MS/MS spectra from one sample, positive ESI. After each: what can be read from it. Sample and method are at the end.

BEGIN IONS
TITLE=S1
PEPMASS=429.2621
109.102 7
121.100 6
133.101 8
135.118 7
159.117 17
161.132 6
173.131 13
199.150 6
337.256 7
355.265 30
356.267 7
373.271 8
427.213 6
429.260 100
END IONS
Composition C24H38NaO5+; not identified further. This scan alone may not settle the call. RT 305 s.

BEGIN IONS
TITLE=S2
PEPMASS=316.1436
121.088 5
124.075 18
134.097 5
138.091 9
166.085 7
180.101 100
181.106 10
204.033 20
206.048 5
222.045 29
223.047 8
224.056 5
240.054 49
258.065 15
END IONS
Reads as calcium adduct ion (CaC13H26NO5+). RT 319 s.

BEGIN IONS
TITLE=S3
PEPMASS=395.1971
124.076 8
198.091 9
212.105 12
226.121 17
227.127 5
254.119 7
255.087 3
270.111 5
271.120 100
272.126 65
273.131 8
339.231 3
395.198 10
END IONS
Ion formula probably C23H27N2O4+. RT 275 s.
Peak formulas, by exact mass: 124.076 C7H10NO+; 198.091 C13H12NO+; 226.121 C15H16NO+; 271.120 C16H17NO3+•; 395.198 C23H27N2O4+ (precursor)

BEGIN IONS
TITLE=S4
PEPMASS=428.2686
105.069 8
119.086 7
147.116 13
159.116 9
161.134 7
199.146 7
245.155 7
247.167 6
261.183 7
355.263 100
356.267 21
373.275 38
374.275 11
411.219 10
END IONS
By mass alone: 159.116 C12H15+, 119.086 C9H11+. RT 313 s.

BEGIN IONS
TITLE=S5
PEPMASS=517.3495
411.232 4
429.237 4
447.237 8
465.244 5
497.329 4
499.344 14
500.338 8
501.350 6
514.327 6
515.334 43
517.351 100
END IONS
Ion formula probably C29H50NaO6+. RT 347 s.

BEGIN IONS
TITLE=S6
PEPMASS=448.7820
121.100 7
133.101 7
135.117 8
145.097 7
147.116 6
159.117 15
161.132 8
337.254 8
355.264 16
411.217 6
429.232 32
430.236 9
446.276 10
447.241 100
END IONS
By mass alone: 161.132 C12H17+, 159.117 C12H15+, 147.116 C11H15+, 135.117 C10H15+, 133.101 C10H13+. RT 298 s.

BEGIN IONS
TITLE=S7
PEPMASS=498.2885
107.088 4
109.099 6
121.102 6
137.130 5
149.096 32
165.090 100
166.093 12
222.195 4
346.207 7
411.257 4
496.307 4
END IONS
Composition C26H44NO6S+; not identified further. Class: Prenol lipids. This scan alone may not settle the call. RT 344 s.
Peak formulas, by exact mass: 149.096 C10H13O+; 165.090 C10H13O2+

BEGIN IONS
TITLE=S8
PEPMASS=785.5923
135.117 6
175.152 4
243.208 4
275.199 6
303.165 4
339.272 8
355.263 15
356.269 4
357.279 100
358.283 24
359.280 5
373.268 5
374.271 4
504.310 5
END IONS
Likely ChenoDeoxyCholic acid, CC(CCC(=O)O)C1CCC2C3C(O)CC4CC(O)CCC4(C)C3CCC12C or a close isomer (C24H40O4, [2M+H]+). Another ion of the same compound would help confirm this. RT 324 s.
Peak formulas, by exact mass: 135.117 C10H15+; 275.199 C18H27O2+; 355.263 C24H35O2+; 357.279 C24H37O2+

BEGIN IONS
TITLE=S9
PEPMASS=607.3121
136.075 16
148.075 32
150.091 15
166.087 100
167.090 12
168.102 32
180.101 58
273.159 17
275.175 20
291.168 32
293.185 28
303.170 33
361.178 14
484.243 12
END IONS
Ion formula probably C33H43N4O7+. This scan alone may not settle the call. RT 284 s.
Peak formulas, by exact mass: 136.075 C8H10NO+; 148.075 C9H10NO+; 150.091 C9H12NO+; 166.087 C9H12NO2+; 168.102 C9H14NO2+; 180.101 C10H14NO2+; 273.159 C16H21N2O2+; 275.175 C16H23N2O2+; 291.168 C16H23N2O3+; 293.185 C16H25N2O3+; 303.170 C17H23N2O3+; 361.178 C24H25O3+; 484.243 C26H34N3O6+

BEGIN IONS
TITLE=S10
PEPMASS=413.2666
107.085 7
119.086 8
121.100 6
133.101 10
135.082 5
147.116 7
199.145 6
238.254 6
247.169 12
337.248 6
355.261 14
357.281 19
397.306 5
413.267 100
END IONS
Ion C24H38NaO4+, likely [M+Na]+ of C24H38O4; structure open. Class: Steroids and steroid derivatives. RT 363 s.
Candidates for C24H38O4 [M+Na]+, with the chance of each: 12-Ketolithocholic acid, CC(CCC(=O)O)C1CCC2C3CCC4CC(O)CCC4(C)C3CC(=O)C12C, p=30%; 3a,7k-chenodeoxy-cholic-acid, CC(CCC(=O)O)C1CCC2C3C(=O)CC4CC(O)CCC4(C)C3CCC12C, p=25%; Apocholic acid, CC(CCC(=O)O)C1CCC2=C3CCC4CC(O)CCC4(C)C3CC(O)C21C, p=10%; 7beta-Hydroxy-12-oxo-5beta-cholan-24-oic Acid, CC(CCC(=O)O)C1CCC2C3C(O)CC4CCCCC4(C)C3CC(=O)C12C, p=8%; not listed, p=27%
Peak formulas, by exact mass: 107.085 C8H11+; 121.100 C9H13+; 133.101 C10H13+; 147.116 C11H15+; 247.169 C16H23O2+; 337.248 C22H34NaO+ (C2H4O3 lost); 355.261 C24H35O2+ (H3NaO2 lost); 413.267 C24H38NaO4+ (precursor)

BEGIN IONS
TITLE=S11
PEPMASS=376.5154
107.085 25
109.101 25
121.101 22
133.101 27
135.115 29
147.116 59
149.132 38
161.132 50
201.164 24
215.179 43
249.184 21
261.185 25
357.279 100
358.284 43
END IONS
By mass alone: 161.132 C12H17+, 149.132 C11H17+, 133.101 C10H13+, 121.101 C9H13+, 109.101 C8H13+, 107.085 C8H11+. RT 334 s.

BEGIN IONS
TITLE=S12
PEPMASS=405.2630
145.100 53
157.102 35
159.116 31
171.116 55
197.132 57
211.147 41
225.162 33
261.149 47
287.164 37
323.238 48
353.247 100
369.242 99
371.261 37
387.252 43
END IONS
Composition C24H37O5+; not identified further. Class: Steroids and steroid derivatives. RT 254 s.
Candidates, with the chance of each: CC(CCC(=O)O)C1CCC2C3C(O)CC4CC(O)CC(OO)C4(C)C3CC(O)C12C as [M+H-2H2O]+, p=6%; CC(CC(O)C(=O)O)C1CCC2C3C(O)CC4CC(O)CC(O)C4(C)C3CC(O)C12C as [M+H-2H2O]+ (in silico), p=5%; 7beta-hydroxy-3,12-dioxo-5beta-cholan-24-oate, CC(CCC(=O)O)C1CCC2C3C(O)CC4CC(=O)CCC4(C)C3CC(=O)C12C as [M+H]+, p=4%; CC(CC(O)C(=O)O)C1CCC2C3C(O)C(O)C4CC(O)CCC4(C)C3CC(O)C12C as [M+H-2H2O]+ (in silico), p=3%; not listed, p=82%
Peak formulas, by exact mass: 145.100 C11H13+; 157.102 C12H13+; 159.116 C12H15+; 171.116 C13H15+; 197.132 C15H17+; 211.147 C16H19+; 225.162 C17H21+; 287.164 C18H23O3+; 369.242 C24H33O3+ (2 H2O lost); 387.252 C24H35O4+ (H2O lost)

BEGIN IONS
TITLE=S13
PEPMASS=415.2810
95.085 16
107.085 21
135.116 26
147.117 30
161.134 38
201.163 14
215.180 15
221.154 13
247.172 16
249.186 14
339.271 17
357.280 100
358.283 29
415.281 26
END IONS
Composition C24H40NaO4+; not identified further. RT 338 s.

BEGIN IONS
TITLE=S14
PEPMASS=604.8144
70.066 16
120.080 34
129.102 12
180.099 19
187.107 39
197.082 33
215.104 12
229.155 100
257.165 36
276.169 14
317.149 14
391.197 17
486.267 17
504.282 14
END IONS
By mass alone: 129.102 C6H13N2O+. RT 259 s.

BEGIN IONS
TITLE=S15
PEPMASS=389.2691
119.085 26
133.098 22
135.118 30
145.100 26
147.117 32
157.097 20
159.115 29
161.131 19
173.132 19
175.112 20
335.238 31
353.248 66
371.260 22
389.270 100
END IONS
Composition C24H37O4+; not identified further. This scan alone may not settle the call. RT 309 s.

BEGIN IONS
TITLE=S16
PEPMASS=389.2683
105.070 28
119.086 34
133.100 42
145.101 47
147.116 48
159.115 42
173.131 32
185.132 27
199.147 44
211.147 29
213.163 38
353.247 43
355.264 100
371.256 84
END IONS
Composition C24H37O4+; not identified further. RT 275 s.
Peak formulas, by exact mass: 105.070 C8H9+; 119.086 C9H11+; 133.100 C10H13+; 145.101 C11H13+; 147.116 C11H15+; 173.131 C13H17+; 185.132 C14H17+; 199.147 C15H19+; 211.147 C16H19+; 213.163 C16H21+; 353.247 C24H33O2+ (2 H2O lost); 371.256 C24H35O3+ (H2O lost)

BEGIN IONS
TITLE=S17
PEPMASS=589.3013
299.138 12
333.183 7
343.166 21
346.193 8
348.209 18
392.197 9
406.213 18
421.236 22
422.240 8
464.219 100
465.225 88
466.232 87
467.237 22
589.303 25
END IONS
Ion C33H41N4O6+, likely [M+H]+ of C33H40N4O6; structure open. RT 278 s.
Candidates for C33H40N4O6 [M+H]+, with the chance of each: CC=C1C(=CC2=NC(=Cc3[nH]c(CC4NC(=O)C(CC)=C4C)c(C)c3CCC(=O)O)C(CCC(=O)O)=C2C)NC(=O)C1C (in silico), p=13%; not listed, p=87%
Peak formulas, by exact mass: 299.138 C17H19N2O3+; 333.183 C23H25O2+; 343.166 C22H21N3O+•; 406.213 C24H28N3O3+; 465.225 C28H33O6+; 466.232 C26H32N3O5+; 589.303 C33H41N4O6+ (precursor)

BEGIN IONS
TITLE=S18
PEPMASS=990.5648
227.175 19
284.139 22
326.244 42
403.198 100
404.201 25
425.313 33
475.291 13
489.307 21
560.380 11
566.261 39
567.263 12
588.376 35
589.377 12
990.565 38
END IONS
Ion formula probably C51H76N9O11+. RT 257 s.
Peak formulas, by exact mass: 227.175 C12H23N2O2+; 284.139 C16H18N3O2+; 326.244 C17H32N3O3+; 425.313 C23H37N8+; 990.565 C51H76N9O11+ (precursor)

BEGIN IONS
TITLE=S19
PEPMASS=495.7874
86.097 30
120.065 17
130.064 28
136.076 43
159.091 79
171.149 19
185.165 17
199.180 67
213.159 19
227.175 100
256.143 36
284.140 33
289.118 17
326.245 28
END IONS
By mass alone: 171.149 C9H19N2O+, 159.091 C10H11N2+, 136.076 C8H10NO+, 130.064 C9H8N+, 120.065 C4H10NO3+. RT 257 s.

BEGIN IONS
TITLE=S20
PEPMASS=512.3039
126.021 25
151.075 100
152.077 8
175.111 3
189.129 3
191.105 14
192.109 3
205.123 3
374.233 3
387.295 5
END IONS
Ion C27H46NO6S+, likely [M+H]+ of C27H45NO6S; structure open. RT 368 s.
Candidates for C27H45NO6S [M+H]+, with the chance of each: Cc1c(O)cc2c(c1C)OC(C)(CCCC(C)CCCC(C)CCC(=O)NCCS(=O)(=O)O)CC2 (in silico), p=17%; not listed, p=83%
Peak formulas, by exact mass: 126.021 C2H8NO3S+; 151.075 C9H11O2+

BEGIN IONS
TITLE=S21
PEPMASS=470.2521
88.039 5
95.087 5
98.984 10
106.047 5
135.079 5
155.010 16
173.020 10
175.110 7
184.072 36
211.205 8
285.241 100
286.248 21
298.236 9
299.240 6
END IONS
Likely the lipid LPS 14:0 (C20H40NO9P, [M+H]+). RT 347 s.
Peak formulas, by exact mass: 88.039 C3H6NO2+; 98.984 H4O4P+; 135.079 C9H11O+; 155.010 C3H8O5P+; 173.020 C3H10O6P+; 184.072 C5H15NO4P+; 211.205 C14H27O+; 285.241 C17H33O3+; 298.236 C17H32NO3+

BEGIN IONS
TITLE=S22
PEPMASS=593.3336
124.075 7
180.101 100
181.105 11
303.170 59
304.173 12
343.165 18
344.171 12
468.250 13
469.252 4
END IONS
[M+H]+ of C33H44N4O6; best candidate, uncertain: Urobilinogen, CCC1=C(C)C(Cc2[nH]c(Cc3[nH]c(CC4NC(=O)C(C)=C4CC)c(C)c3CCC(=O)O)c(CCC(=O)O)c2C)NC1=O. Class: Tetrapyrroles and derivatives. RT 319 s.
Candidates for C33H44N4O6 [M+H]+, with the chance of each: Urobilinogen, CCC1=C(C)C(Cc2[nH]c(Cc3[nH]c(CC4NC(=O)C(C)=C4CC)c(C)c3CCC(=O)O)c(CCC(=O)O)c2C)NC1=O, p=65%; CCC1=C(C)C(Cc2[nH]c(Cc3[nH]c(CC4NC(=O)C(CC)=C4C)c(C)c3CCC(=O)O)c(CCC(=O)O)c2C)NC1=O, p=6%; not listed, p=29%
Peak formulas, by exact mass: 124.075 C7H10NO+; 180.101 C10H14NO2+; 303.170 C17H23N2O3+; 343.165 C19H23N2O4+; 344.171 C19H24N2O4+•

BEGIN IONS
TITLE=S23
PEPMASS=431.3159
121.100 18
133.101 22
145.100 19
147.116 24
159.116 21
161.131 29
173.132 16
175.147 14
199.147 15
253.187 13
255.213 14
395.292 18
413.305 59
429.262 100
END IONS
Composition C27H43O4+; not identified further. This scan alone may not settle the call. RT 295 s.
Peak formulas, by exact mass: 121.100 C9H13+; 133.101 C10H13+; 145.100 C11H13+; 147.116 C11H15+; 159.116 C12H15+; 173.132 C13H17+; 175.147 C13H19+; 395.292 C27H39O2+ (2 H2O lost); 413.305 C27H41O3+ (H2O lost)

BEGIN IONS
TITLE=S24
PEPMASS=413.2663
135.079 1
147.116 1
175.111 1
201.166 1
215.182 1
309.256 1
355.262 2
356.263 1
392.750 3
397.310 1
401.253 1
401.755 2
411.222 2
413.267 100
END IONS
Composition C24H38NaO4+; not identified further. RT 341 s.

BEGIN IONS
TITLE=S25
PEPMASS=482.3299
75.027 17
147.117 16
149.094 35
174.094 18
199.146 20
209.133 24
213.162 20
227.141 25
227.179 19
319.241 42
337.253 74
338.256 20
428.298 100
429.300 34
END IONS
[M+H]+ of C27H47NO4S; best candidate, uncertain: CSCCNC(=O)CCC(C)C1CCC2C3C(O)CC4CC(O)CCC4(C)C3CC(O)C12C. RT 326 s.

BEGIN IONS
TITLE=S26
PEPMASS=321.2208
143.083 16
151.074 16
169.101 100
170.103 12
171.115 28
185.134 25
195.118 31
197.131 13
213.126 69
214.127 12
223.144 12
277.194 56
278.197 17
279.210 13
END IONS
Ion formula probably C23H29O+. This scan alone may not settle the call. RT 272 s.
Peak formulas, by exact mass: 169.101 C13H13+; 213.126 C15H17O+; 277.194 C21H25+ (C2H4O lost); 279.210 C21H27+ (C2H2O lost)

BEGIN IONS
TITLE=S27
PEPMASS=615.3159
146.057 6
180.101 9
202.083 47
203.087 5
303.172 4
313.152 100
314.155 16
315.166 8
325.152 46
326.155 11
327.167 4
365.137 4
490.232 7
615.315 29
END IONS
[M+Na]+ of C33H44N4O6; best candidate, uncertain: Urobilinogen, CCC1=C(C)C(Cc2[nH]c(Cc3[nH]c(CC4NC(=O)C(C)=C4CC)c(C)c3CCC(=O)O)c(CCC(=O)O)c2C)NC1=O. Class: Tetrapyrroles and derivatives. RT 324 s.
Candidates for C33H44N4O6 [M+Na]+, with the chance of each: Urobilinogen, CCC1=C(C)C(Cc2[nH]c(Cc3[nH]c(CC4NC(=O)C(C)=C4CC)c(C)c3CCC(=O)O)c(CCC(=O)O)c2C)NC1=O, p=57%; CCC1=C(C)C(Cc2[nH]c(Cc3[nH]c(CC4NC(=O)C(CC)=C4C)c(C)c3CCC(=O)O)c(CCC(=O)O)c2C)NC1=O, p=16%; not listed, p=27%
Peak formulas, by exact mass: 146.057 C7H9NNaO+; 180.101 C10H14NO2+; 202.083 C10H13NNaO2+; 313.152 C16H22N2NaO3+; 325.152 C17H22N2NaO3+; 615.315 C33H44N4NaO6+ (precursor)

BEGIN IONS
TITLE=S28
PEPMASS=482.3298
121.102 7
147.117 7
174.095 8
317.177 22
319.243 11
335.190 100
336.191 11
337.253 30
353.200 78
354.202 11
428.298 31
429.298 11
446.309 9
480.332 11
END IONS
Ion C27H48NO4S+, likely [M+H]+ of C27H47NO4S; structure open. Class: Steroids and steroid derivatives. RT 302 s.
Candidates for C27H47NO4S [M+H]+, with the chance of each: CSCCNC(=O)CCC(C)C1CCC2C3C(O)C(O)C4CC(O)CCC4(C)C3CCC12C, p=47%; CSCCNC(=O)CCC(C)C1CCC2C3C(O)CC4CC(O)CCC4(C)C3CC(O)C12C, p=20%; not listed, p=33%
Peak formulas, by exact mass: 121.102 C9H13+; 147.117 C11H15+; 317.177 C16H29O4S+; 335.190 C19H29NO2S+•; 353.200 C19H31NO3S+•; 428.298 C27H42NOS+ (3 H2O lost); 446.309 C27H44NO2S+ (2 H2O lost)

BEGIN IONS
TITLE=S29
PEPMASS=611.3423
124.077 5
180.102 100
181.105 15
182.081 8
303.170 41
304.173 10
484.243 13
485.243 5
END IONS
Ion C33H47N4O7+, likely [M+H]+ of C33H46N4O7; structure open. Class: Tetrapyrroles and derivatives. RT 271 s.
Peak formulas, by exact mass: 180.102 C10H14NO2+; 182.081 C9H12NO3+; 303.170 C17H23N2O3+; 484.243 C26H34N3O6+; 485.243 C30H33N2O4+

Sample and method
Organism: Mus musculus
Mass spectrometer: impact
Preparation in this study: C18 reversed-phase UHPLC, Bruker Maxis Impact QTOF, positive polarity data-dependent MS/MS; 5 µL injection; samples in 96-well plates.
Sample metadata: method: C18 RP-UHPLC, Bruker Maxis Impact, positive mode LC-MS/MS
